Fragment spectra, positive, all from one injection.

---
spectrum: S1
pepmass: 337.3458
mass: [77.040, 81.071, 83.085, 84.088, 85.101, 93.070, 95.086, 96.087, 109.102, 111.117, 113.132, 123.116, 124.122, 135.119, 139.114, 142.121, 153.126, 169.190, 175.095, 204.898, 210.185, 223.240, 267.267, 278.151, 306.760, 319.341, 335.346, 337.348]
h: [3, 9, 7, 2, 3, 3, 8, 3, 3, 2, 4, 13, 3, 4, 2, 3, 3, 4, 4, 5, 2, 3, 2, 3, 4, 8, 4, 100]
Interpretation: Ion formula probably C23H45O+. This scan alone may not settle the call. Eluted at 8.7 min.

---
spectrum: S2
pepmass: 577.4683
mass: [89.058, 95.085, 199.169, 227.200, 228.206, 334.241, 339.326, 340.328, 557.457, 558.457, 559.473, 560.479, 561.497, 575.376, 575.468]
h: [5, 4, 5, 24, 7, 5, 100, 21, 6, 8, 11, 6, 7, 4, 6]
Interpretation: Ion formula probably C32H65O8+. This scan alone may not settle the call. Eluted at 8.7 min.
Fragment ions: m/z 339.326 C22H43O2+; m/z 227.200 C14H27O2+; m/z 199.169 C12H23O2+; m/z 95.085 C7H11+

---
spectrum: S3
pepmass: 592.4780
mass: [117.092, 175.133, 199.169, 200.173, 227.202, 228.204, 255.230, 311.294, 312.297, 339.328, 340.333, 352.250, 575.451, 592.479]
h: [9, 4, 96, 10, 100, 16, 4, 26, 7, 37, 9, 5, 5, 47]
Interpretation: Ion formula probably C32H66NO8+. This ion alone may not settle the call. Eluted at 8.7 min.

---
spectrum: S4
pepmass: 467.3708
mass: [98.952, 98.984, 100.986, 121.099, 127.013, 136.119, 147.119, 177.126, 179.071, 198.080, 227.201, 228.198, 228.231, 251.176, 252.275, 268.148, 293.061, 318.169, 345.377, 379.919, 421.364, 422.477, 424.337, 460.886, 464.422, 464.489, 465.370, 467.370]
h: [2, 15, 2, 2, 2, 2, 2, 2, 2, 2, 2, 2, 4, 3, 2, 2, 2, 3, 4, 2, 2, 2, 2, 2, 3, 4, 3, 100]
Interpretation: Ion formula probably C26H52NaO5+. This ion alone may not settle the call. Eluted at 8.7 min.

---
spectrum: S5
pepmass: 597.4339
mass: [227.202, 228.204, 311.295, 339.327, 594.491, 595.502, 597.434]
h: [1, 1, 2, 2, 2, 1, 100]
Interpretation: Ion formula probably C32H62NaO8+. This ion alone may not settle the call. Eluted at 8.7 min.

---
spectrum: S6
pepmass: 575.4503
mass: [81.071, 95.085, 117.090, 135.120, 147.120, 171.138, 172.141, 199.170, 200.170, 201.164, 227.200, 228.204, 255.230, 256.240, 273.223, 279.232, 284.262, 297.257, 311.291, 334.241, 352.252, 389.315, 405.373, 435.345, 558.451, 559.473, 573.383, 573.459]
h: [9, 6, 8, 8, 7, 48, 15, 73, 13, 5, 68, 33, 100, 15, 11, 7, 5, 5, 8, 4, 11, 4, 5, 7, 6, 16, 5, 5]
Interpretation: Ion formula probably C32H63O8+. Eluted at 8.8 min.
Ranked candidates for C32H62O8 [M+H]+: CCCCCCCCCCCCCC(=O)OCCOCCOCCOCCOCCOC(=O)CCCCCCC (in silico), p=0.16; none of these, p=0.84
Fragment ions: m/z 297.257 C22H33+; m/z 279.232 C18H31O2+; m/z 227.200 C14H27O2+; m/z 201.164 C15H21+; m/z 199.170 C12H23O2+; m/z 171.138 C10H19O2+; m/z 95.085 C7H11+

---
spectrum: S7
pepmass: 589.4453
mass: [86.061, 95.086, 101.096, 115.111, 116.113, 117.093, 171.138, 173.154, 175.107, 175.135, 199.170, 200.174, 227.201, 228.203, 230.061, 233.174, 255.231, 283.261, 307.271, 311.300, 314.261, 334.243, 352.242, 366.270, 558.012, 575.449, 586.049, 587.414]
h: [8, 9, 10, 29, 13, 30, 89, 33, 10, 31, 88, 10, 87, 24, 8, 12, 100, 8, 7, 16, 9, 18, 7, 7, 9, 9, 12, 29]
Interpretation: Ion formula probably C36H61O6+. This scan alone may not settle the call. Eluted at 8.8 min.
Fragment ions: m/z 255.231 C16H31O2+; m/z 233.174 C12H25O4+; m/z 227.201 C14H27O2+; m/z 199.170 C12H23O2+; m/z 173.154 C10H21O2+; m/z 171.138 C10H19O2+; m/z 115.111 C7H15O+; m/z 101.096 C6H13O+; m/z 95.086 C7H11+

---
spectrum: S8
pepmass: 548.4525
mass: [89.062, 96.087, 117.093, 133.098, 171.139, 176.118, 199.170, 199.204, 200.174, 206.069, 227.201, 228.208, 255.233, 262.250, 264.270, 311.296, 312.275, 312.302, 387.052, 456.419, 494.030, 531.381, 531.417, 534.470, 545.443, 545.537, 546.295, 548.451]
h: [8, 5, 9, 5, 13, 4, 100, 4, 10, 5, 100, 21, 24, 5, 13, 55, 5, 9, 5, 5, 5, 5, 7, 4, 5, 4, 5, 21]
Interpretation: Ion formula probably C30H62NO7+. This scan alone may not settle the call. Eluted at 8.8 min.
Fragment ions: m/z 548.451 C30H62NO7+ (precursor); m/z 227.201 C14H27O2+; m/z 199.170 C12H23O2+

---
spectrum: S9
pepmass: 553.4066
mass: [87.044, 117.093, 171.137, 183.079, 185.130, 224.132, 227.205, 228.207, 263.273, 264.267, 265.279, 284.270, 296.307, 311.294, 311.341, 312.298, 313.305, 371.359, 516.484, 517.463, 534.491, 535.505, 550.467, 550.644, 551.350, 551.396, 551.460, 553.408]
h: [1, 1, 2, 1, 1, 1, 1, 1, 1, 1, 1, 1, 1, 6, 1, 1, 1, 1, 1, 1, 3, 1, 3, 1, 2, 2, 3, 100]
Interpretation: Ion formula probably C30H58NaO7+. This ion alone may not settle the call. Eluted at 8.8 min.

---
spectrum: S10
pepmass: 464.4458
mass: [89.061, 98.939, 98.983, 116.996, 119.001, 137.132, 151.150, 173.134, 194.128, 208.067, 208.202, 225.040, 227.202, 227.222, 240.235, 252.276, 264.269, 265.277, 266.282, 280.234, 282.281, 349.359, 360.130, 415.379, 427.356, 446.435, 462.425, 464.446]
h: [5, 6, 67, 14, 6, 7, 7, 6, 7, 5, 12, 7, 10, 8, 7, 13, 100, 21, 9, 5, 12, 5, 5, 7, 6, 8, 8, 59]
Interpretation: The ion is C30H58NO2+. Eluted at 8.8 min.

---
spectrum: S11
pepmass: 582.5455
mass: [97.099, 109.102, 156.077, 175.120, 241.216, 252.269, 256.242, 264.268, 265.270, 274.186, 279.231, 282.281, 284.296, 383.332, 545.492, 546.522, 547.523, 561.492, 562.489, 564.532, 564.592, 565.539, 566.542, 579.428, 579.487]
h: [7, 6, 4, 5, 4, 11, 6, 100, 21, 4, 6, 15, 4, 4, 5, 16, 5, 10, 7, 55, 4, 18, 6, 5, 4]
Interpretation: Likely the lipid Cer 36:1;O3 (C36H71NO4, [M+H]+). This scan alone may not settle the call. Eluted at 8.8 min.
Fragment ions: m/z 546.522 C36H68NO2+ (loss of 2 H2O); m/z 284.296 C18H38NO+; m/z 264.268 C18H34N+; m/z 252.269 C17H34N+; m/z 241.216 C15H29O2+

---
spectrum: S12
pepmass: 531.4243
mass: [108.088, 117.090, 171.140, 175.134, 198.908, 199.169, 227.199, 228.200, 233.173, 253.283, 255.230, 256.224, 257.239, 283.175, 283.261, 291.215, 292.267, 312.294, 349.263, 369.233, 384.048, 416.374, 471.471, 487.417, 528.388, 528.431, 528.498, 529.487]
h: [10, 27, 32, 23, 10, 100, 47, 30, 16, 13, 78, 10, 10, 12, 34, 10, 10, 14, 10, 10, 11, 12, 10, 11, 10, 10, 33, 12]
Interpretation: The ion is C30H59O7+. This scan alone may not settle the call. Eluted at 8.8 min.

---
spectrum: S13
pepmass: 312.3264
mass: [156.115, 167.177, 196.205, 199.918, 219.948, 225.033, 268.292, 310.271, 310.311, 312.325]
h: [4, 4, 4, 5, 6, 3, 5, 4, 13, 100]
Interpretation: Ion formula probably C20H42NO+. Eluted at 8.8 min.

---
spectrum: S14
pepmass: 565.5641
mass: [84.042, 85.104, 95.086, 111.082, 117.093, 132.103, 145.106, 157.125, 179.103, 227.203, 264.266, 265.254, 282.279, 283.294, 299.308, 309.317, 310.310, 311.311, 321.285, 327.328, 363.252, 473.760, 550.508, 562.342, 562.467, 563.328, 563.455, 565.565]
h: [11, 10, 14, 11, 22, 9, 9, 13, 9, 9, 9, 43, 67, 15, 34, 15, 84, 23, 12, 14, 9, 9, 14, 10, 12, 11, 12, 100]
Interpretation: The ion is C36H73N2O2+. This scan alone may not settle the call. Eluted at 8.9 min.

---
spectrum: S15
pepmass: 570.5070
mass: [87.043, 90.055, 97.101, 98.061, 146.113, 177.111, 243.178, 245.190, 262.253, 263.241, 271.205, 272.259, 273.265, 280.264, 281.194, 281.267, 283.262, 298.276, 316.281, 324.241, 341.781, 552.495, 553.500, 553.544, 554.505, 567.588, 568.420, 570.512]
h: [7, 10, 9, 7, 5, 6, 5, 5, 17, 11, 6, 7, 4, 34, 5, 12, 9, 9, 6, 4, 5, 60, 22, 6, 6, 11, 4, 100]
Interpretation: The ion is C34H68NO5+. This scan alone may not settle the call. Eluted at 8.9 min.

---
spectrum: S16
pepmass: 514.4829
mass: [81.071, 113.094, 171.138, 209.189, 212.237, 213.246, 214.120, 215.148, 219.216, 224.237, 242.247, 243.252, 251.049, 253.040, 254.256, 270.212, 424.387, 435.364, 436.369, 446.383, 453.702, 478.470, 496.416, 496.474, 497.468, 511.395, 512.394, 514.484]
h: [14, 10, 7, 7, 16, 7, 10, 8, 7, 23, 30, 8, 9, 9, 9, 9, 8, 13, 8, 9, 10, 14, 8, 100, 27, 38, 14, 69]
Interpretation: The ion is C31H64NO4+. Eluted at 8.9 min.

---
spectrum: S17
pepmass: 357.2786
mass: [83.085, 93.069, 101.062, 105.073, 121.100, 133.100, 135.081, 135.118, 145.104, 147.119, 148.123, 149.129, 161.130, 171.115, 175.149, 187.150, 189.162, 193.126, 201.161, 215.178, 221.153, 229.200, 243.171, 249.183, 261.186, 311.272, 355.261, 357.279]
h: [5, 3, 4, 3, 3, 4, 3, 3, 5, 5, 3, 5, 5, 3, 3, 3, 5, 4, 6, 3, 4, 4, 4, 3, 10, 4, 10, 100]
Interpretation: The ion is C24H37O2+. Eluted at 8.9 min.

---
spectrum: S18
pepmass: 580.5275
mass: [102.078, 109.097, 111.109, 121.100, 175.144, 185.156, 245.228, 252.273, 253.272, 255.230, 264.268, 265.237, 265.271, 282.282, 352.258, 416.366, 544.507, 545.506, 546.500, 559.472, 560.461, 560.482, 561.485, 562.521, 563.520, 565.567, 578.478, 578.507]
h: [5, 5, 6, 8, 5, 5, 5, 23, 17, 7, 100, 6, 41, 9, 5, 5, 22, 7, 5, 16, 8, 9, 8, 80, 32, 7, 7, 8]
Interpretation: The ion is C36H70NO4+. This scan alone may not settle the call. Eluted at 8.9 min.

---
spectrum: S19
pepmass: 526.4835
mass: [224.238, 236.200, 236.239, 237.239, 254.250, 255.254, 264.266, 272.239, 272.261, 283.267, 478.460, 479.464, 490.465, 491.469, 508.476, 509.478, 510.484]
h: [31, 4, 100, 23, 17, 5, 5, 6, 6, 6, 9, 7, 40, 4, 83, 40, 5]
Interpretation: The ion is C32H64NO4+. This scan alone may not settle the call. Eluted at 9.0 min.

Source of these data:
Species: Homo sapiens
Mass spectrometer: maXis
Study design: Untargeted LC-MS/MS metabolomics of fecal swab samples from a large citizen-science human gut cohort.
Material: feces
Extract: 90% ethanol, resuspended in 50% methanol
Dataset: AmericanGut3K dataset
